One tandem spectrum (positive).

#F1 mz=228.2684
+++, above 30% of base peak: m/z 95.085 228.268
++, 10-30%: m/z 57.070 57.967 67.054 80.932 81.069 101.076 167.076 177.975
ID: Ion formula probably C15H34N+. The spectrum may be mixed. It comes off at 2.2 min. Collision energy 35.

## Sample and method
Instrument: Obitrap ID-X Tribrid
Run type: blank
Method: HILIC, positive ESI, metabolomics
Project: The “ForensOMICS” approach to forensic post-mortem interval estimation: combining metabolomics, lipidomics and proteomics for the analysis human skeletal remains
